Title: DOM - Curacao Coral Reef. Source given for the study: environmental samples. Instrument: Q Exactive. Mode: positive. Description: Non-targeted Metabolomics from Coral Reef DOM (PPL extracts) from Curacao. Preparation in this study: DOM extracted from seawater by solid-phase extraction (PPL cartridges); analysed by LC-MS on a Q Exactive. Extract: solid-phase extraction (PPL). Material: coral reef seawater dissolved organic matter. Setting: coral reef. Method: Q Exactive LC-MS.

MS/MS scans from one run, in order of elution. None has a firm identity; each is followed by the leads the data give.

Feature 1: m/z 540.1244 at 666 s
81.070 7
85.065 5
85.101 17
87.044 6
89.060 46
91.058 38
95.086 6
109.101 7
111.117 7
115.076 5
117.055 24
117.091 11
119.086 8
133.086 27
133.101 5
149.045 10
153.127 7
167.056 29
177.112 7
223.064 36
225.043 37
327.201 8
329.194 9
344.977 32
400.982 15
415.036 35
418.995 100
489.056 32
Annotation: By mass alone: 153.127 C10H17O+, 133.101 C10H13+, 133.086 C6H13O3+, 119.086 C9H11+, 117.091 C6H13O2+, 117.055 C5H9O3+, 115.076 C6H11O2+, 111.117 C8H15+, 109.101 C8H13+, 95.086 C7H11+, 89.060 C4H9O2+, 87.044 C4H7O2+, 85.101 C6H13+, 85.065 C5H9O+, 81.070 C6H9+.

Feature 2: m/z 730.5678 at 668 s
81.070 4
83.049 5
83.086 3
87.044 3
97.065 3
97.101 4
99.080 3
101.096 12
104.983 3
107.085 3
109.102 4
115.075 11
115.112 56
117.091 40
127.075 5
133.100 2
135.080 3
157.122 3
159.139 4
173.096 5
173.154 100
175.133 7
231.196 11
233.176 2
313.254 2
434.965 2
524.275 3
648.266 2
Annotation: C37H80NO12+; most likely C37H76O12 as [M+NH4]+. No structure assigned. Estimated probability 0.90.
Ranked candidates for C37H76O12 [M+NH4]+: CCCCOCC(C)OCC(C)OCC(C)OCC(C)OCC(C)OCC(C)OCC(C)OCC(C)OCC(C)OCC(C)OCC(C)O (0.38); CCCCOC(C)COC(C)COC(C)COC(C)COC(C)COC(C)COC(C)COC(C)COC(C)COC(C)COC(C)CO (0.13); CCCCOCCCOCCCOCCCOCCCOCCCOCCCOCCCOCCCOCCCOCCCOCCCO (0.03); something else (0.46)
Fragment ions: 81.070: C6H9+; 83.049: C5H7O+; 101.096: C6H13O+; 109.102: C8H13+; 115.075: C6H11O2+; 115.112: C7H15O+; 117.091: C6H13O2+; 127.075: C7H11O2+; 173.096: C12H13O+; 173.154: C10H21O2+; 175.133: C9H19O3+; 231.196: C13H27O3+

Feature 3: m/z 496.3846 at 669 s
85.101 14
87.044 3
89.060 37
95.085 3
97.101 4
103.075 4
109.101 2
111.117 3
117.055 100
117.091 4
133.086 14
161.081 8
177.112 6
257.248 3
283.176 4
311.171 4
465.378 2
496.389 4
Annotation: [M+NH4]+ of C25H50O8; probably CCCCCCCCCCCCOCCOCCOCCOCCOCCOCC(=O)OC or a near isomer. Class: Carboxylic acids and derivatives. Estimated probability 0.74.
Ranked candidates for C25H50O8 [M+NH4]+: CCCCCCCCCCCCOCCOCCOCCOCCOCCOCC(=O)OC (0.74); something else (0.26)
Fragment ions: 85.101: C6H13+; 89.060: C4H9O2+; 117.055: C5H9O3+; 117.091: C6H13O2+; 133.086: C6H13O3+; 161.081: C7H13O4+; 177.112: C8H17O4+; 283.176: C12H27O7+; 311.171: C13H27O8+; 496.389: C25H54NO8+ precursor

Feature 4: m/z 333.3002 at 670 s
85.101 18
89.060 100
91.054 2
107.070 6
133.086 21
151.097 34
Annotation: Tentatively 2-[2-(2-tridecoxyethoxy)ethoxy]ethanol, CCCCCCCCCCCCCOCCOCCOCCO or a related isomer (C19H40O4, [M+H]+). Class: Organooxygen compounds. Estimated probability 0.63.
Ranked candidates for C19H40O4 [M+H]+: 2-[2-(2-tridecoxyethoxy)ethoxy]ethanol, CCCCCCCCCCCCCOCCOCCOCCO (0.63); 2-[2-[2-(11-methyldodecoxy)ethoxy]ethoxy]ethanol, CC(C)CCCCCCCCCCOCCOCCOCCO (0.04); something else (0.33)
Fragment ions: 85.101: C6H13+; 107.070: C4H11O3+; 151.097: C6H15O4+

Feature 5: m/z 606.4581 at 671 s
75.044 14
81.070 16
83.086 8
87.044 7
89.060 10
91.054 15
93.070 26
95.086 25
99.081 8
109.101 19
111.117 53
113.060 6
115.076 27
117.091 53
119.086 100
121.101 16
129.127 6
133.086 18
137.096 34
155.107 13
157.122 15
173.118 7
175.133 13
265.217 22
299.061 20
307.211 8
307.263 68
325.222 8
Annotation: C32H64NO9+; most likely C32H60O9 as [M+NH4]+. No structure assigned. Estimated probability 0.87.
Fragment ions: 75.044: C3H7O2+; 81.070: C6H9+; 83.086: C6H11+; 87.044: C4H7O2+; 91.054: C7H7+; 93.070: C7H9+; 95.086: C7H11+; 99.081: C6H11O+; 109.101: C8H13+; 111.117: C8H15+; 113.060: C6H9O2+; 115.076: C6H11O2+; 117.091: C6H13O2+; 119.086: C9H11+; 121.101: C9H13+; 129.127: C8H17O+; 137.096: C9H13O+; 155.107: C9H15O2+; 157.122: C9H17O2+; 173.118: C9H17O3+; 175.133: C9H19O3+; 265.217: C17H29O2+; 307.211: C15H31O6+; 307.263: C20H35O2+; 325.222: C15H33O7+

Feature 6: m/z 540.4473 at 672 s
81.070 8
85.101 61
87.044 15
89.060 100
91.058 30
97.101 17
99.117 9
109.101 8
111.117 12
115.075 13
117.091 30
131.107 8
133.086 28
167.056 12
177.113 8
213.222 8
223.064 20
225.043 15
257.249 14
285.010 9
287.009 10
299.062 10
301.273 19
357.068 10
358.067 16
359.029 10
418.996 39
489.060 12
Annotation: Tentatively CCCCCCCCCCCCCCOCCOCCOCCOCCOCCOCCOCCO or a related isomer (C28H58O8, [M+NH4]+). Estimated probability 0.50.
Fragment ions: 81.070: C6H9+; 85.101: C6H13+; 87.044: C4H7O2+; 97.101: C7H13+; 99.117: C7H15+; 109.101: C8H13+; 111.117: C8H15+; 115.075: C6H11O2+; 117.091: C6H13O2+; 131.107: C7H15O2+; 167.056: C5H11O6+; 213.222: C14H29O+; 257.249: C16H33O2+

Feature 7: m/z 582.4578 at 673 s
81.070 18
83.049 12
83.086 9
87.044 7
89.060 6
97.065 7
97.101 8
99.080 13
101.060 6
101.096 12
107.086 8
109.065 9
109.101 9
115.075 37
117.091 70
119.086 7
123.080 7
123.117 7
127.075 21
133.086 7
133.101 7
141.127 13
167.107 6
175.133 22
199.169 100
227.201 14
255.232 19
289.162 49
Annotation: Ion formula probably C30H64NO9+. This spectrum alone may not be enough to confirm it. Estimated probability 0.55.
Ranked candidates for C30H60O9 [M+NH4]+: CCCCCCCCCCCCCCCC(=O)OCCOCCOCCOCCOCCOCCOCCO (0.23); something else (0.77)
Fragment ions: 81.070: C6H9+; 83.049: C5H7O+; 83.086: C6H11+; 87.044: C4H7O2+; 89.060: C4H9O2+; 97.065: C6H9O+; 97.101: C7H13+; 99.080: C6H11O+; 101.060: C5H9O2+; 101.096: C6H13O+; 107.086: C8H11+; 109.065: C7H9O+; 109.101: C8H13+; 115.075: C6H11O2+; 117.091: C6H13O2+; 119.086: C9H11+; 123.080: C8H11O+; 123.117: C9H15+; 127.075: C7H11O2+; 133.086: C6H13O3+; 133.101: C10H13+; 141.127: C9H17O+; 167.107: C10H15O2+; 175.133: C9H19O3+; 199.169: C12H23O2+; 227.201: C14H27O2+; 255.232: C16H31O2+

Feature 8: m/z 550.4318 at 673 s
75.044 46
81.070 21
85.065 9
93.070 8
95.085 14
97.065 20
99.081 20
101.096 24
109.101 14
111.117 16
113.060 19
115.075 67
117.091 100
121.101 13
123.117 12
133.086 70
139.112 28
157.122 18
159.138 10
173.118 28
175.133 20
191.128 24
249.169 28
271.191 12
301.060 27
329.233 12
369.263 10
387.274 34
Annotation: Ion formula probably C29H60NO8+. Another ion of the same compound would help confirm this. Estimated probability 0.61.
Fragment ions: 75.044: C3H7O2+; 81.070: C6H9+; 85.065: C5H9O+; 93.070: C7H9+; 95.085: C7H11+; 97.065: C6H9O+; 99.081: C6H11O+; 101.096: C6H13O+; 109.101: C8H13+; 111.117: C8H15+; 113.060: C6H9O2+; 115.075: C6H11O2+; 117.091: C6H13O2+; 121.101: C9H13+; 123.117: C9H15+; 139.112: C9H15O+; 157.122: C9H17O2+; 159.138: C9H19O2+; 173.118: C9H17O3+; 175.133: C9H19O3+; 191.128: C9H19O4+; 249.169: C12H25O5+; 271.191: C15H27O4+

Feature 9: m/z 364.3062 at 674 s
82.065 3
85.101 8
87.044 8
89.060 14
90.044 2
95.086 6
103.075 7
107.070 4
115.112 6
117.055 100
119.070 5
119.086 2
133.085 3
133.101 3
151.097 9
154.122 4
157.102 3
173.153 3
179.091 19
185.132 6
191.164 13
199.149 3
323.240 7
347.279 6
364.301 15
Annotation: Tentatively methyl 2-[2-(2-dodecoxyethoxy)ethoxy]acetate, CCCCCCCCCCCCOCCOCCOCC(=O)OC or a related isomer (C19H38O5, [M+NH4]+). Estimated probability 0.52.
Ranked candidates for C19H38O5 [M+NH4]+: methyl 2-[2-(2-dodecoxyethoxy)ethoxy]acetate, CCCCCCCCCCCCOCCOCCOCC(=O)OC (0.52); something else (0.48)
Fragment ions: 85.101: C6H13+; 87.044: C4H7O2+; 95.086: C7H11+; 103.075: C5H11O2+; 115.112: C7H15O+; 117.055: C5H9O3+; 119.070: C5H11O3+; 151.097: C6H15O4+; 179.091: C7H15O5+; 185.132: C14H17+; 191.164: C10H23O3+; 347.279: C19H39O5+ (loss of NH3)

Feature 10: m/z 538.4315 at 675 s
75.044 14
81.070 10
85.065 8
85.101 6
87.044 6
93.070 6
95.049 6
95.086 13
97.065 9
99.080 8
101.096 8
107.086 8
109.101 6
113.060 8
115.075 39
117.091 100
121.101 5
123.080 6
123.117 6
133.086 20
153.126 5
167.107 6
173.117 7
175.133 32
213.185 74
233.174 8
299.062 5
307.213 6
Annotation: Ranked ion formulas (unconfirmed): C28H60NO8+ (97% of fragment height). If right, neutral C28H56O8, [M+NH4]+. Assuming C28H60NO8+: fragment formulas: 307.213 C15H31O6+, 233.174 C12H25O4+, 213.185 C13H25O2+, 175.133 C9H19O3+, 173.117 C9H17O3+, 167.107 C10H15O2+, 123.117 C9H15+, 123.080 C8H11O+, 121.101 C9H13+, 117.091 C6H13O2+, 115.075 C6H11O2+, 113.060 C6H9O2+, 109.101 C8H13+, 107.086 C8H11+, 101.096 C6H13O+, 99.080 C6H11O+, 97.065 C6H9O+, 95.086 C7H11+, 95.049 C6H7O+, 93.070 C7H9+, 87.044 C4H7O2+, 85.101 C6H13+, 85.065 C5H9O+, 81.070 C6H9+, 75.044 C3H7O2+.

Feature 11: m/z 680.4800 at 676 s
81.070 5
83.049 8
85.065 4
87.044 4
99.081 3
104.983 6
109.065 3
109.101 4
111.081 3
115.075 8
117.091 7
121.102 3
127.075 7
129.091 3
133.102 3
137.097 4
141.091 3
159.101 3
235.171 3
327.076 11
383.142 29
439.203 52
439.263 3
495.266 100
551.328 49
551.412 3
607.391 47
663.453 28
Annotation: Likely Tris(2,4-di-tert-butylphenyl)phosphate, CC(C)(C)c1ccc(OP(=O)(Oc2ccc(C(C)(C)C)cc2C(C)(C)C)Oc2ccc(C(C)(C)C)cc2C(C)(C)C)c(C(C)(C)C)c1 (C42H63O4P, [M+NH4]+). Estimated probability 0.81.
Ranked candidates for C42H63O4P [M+NH4]+: Tris(2,4-di-tert-butylphenyl)phosphate, CC(C)(C)c1ccc(OP(=O)(Oc2ccc(C(C)(C)C)cc2C(C)(C)C)Oc2ccc(C(C)(C)C)cc2C(C)(C)C)c(C(C)(C)C)c1 (0.81); something else (0.19)
Fragment ions: 81.070: C6H9+; 83.049: C5H7O+; 383.142: C22H24O4P+; 439.203: C26H32O4P+; 495.266: C30H40O4P+; 551.328: C34H48O4P+; 607.391: C38H56O4P+ (loss of C4H11N); 663.453: C42H64O4P+ (loss of NH3)

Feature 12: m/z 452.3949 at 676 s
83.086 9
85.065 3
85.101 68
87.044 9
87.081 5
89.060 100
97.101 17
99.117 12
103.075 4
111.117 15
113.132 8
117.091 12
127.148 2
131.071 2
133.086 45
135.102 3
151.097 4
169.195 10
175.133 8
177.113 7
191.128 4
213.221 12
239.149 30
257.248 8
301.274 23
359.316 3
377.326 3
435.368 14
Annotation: Tentatively CCCCCCCCCCCCCCOCCOCCOCCOCCOCCO or a related isomer (C24H50O6, [M+NH4]+). Class: Organooxygen compounds. Estimated probability 0.66.
Ranked candidates for C24H50O6 [M+NH4]+: CCCCCCCCCCCCCCOCCOCCOCCOCCOCCO (0.66); something else (0.34)
Fragment ions: 83.086: C6H11+; 85.101: C6H13+; 87.044: C4H7O2+; 87.081: C5H11O+; 97.101: C7H13+; 99.117: C7H15+; 111.117: C8H15+; 113.132: C8H17+; 117.091: C6H13O2+; 169.195: C12H25+; 175.133: C9H19O3+; 213.221: C14H29O+; 239.149: C10H23O6+; 435.368: C24H51O6+ (loss of NH3)

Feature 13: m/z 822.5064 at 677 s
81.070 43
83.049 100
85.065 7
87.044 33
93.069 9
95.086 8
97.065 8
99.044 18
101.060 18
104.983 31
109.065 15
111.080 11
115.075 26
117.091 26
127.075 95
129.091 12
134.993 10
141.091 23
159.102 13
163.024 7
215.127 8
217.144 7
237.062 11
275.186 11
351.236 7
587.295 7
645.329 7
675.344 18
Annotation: By mass alone: 159.102 C8H15O3+, 141.091 C8H13O2+, 129.091 C7H13O2+, 127.075 C7H11O2+, 117.091 C6H13O2+, 115.075 C6H11O2+, 111.080 C7H11O+, 109.065 C7H9O+, 101.060 C5H9O2+, 99.044 C5H7O2+, 97.065 C6H9O+, 95.086 C7H11+, 93.069 C7H9+, 87.044 C4H7O2+, 85.065 C5H9O+, 83.049 C5H7O+, 81.070 C6H9+.

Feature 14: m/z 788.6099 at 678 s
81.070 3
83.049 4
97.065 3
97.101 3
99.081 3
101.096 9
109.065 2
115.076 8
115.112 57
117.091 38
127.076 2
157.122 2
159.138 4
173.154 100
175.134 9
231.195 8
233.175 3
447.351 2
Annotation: C40H86NO13+; most likely C40H82O13 as [M+NH4]+. No structure assigned. Class: Organooxygen compounds. Estimated probability 0.88.
Ranked candidates for C40H82O13 [M+NH4]+: CCCCOCC(C)OCC(C)OCC(C)OCC(C)OCC(C)OCC(C)OCC(C)OCC(C)OCC(C)OCC(C)OCC(C)OCC(C)O (0.49); CCCCOC(C)COC(C)COC(C)COC(C)COC(C)COC(C)COC(C)COC(C)COC(C)COC(C)COC(C)COC(C)CO (0.15); something else (0.36)
Fragment ions: 101.096: C6H13O+; 115.076: C6H11O2+; 115.112: C7H15O+; 117.091: C6H13O2+; 159.138: C9H19O2+; 173.154: C10H21O2+; 175.134: C9H19O3+; 231.195: C13H27O3+

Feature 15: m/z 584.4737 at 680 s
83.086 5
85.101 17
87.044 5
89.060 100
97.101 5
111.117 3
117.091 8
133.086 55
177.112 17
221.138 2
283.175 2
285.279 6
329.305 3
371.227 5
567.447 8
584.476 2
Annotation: Tentatively CCCCCCCCCCCCCCOCCOCCOCCOCCOCCOCCOCCOCCO or a related isomer (C30H62O9, [M+NH4]+). Class: Organooxygen compounds. Estimated probability 0.65.
Ranked candidates for C30H62O9 [M+NH4]+: CCCCCCCCCCCCCCOCCOCCOCCOCCOCCOCCOCCOCCO (0.65); something else (0.35)
Fragment ions: 83.086: C6H11+; 85.101: C6H13+; 87.044: C4H7O2+; 89.060: C4H9O2+; 97.101: C7H13+; 117.091: C6H13O2+; 133.086: C6H13O3+; 177.112: C8H17O4+; 285.279: C18H37O2+; 371.227: C16H35O9+; 567.447: C30H63O9+ (loss of NH3); 584.476: C30H66NO9+ precursor

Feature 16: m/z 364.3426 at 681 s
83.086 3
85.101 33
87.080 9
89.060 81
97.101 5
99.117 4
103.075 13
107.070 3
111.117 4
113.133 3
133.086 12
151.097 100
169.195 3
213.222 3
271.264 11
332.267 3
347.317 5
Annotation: Tentatively 2-[2-(2-tetradecoxyethoxy)ethoxy]ethanol, CCCCCCCCCCCCCCOCCOCCOCCO or a related isomer (C20H42O4, [M+NH4]+). Class: Organooxygen compounds. Estimated probability 0.59.
Ranked candidates for C20H42O4 [M+NH4]+: 2-[2-(2-tetradecoxyethoxy)ethoxy]ethanol, CCCCCCCCCCCCCCOCCOCCOCCO (0.59); something else (0.41)
Fragment ions: 85.101: C6H13+; 87.080: C5H11O+; 97.101: C7H13+; 99.117: C7H15+; 103.075: C5H11O2+; 111.117: C8H15+; 151.097: C6H15O4+; 271.264: C17H35O2+ (loss of C3H11NO2); 347.317: C20H43O4+ (loss of NH3)

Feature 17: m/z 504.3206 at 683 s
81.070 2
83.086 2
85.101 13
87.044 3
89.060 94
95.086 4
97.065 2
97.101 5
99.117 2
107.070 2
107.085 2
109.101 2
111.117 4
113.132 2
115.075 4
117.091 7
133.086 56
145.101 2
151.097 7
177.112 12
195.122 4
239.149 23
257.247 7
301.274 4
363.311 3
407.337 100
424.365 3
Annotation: [M+NH4]+ of C22H46O9S; probably C12-alkyl-5-ethoxy-sulfate, CCCCCCCCCCCCOCCOCCOCCOCCOCCOS(=O)(=O)O or a near isomer. Estimated probability 0.74.
Ranked candidates for C22H46O9S [M+NH4]+: C12-alkyl-5-ethoxy-sulfate, CCCCCCCCCCCCOCCOCCOCCOCCOCCOS(=O)(=O)O (0.74); something else (0.26)
Fragment ions: 85.101: C6H13+; 89.060: C4H9O2+; 97.101: C7H13+; 111.117: C8H15+; 117.091: C6H13O2+; 133.086: C6H13O3+; 151.097: C6H15O4+; 177.112: C8H17O4+; 195.122: C8H19O5+; 239.149: C10H23O6+; 257.247: C16H33O2+; 407.337: C22H47O6+ (loss of H3NO3S)

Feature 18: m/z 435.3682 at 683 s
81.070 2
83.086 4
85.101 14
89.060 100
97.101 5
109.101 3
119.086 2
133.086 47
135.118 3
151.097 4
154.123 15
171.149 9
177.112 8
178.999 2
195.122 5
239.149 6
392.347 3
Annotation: Tentatively CCCCCCCCCCCCCCOCCOCCOCCOCCOCCO or a related isomer (C24H50O6, [M+H]+). Class: Organooxygen compounds. Estimated probability 0.56.
Ranked candidates for C24H50O6 [M+H]+: CCCCCCCCCCCCCCOCCOCCOCCOCCOCCO (0.56); something else (0.44)
Fragment ions: 85.101: C6H13+; 97.101: C7H13+; 151.097: C6H15O4+; 195.122: C8H19O5+; 239.149: C10H23O6+

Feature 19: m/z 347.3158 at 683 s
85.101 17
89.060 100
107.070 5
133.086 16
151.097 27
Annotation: [M+H]+ of C20H42O4; probably 2-[2-(2-tetradecoxyethoxy)ethoxy]ethanol, CCCCCCCCCCCCCCOCCOCCOCCO or a near isomer. Class: Organooxygen compounds. Estimated probability 0.72.
Ranked candidates for C20H42O4 [M+H]+: 2-[2-(2-tetradecoxyethoxy)ethoxy]ethanol, CCCCCCCCCCCCCCOCCOCCOCCO (0.72); something else (0.28)
Fragment ions: 85.101: C6H13+; 107.070: C4H11O3+; 151.097: C6H15O4+
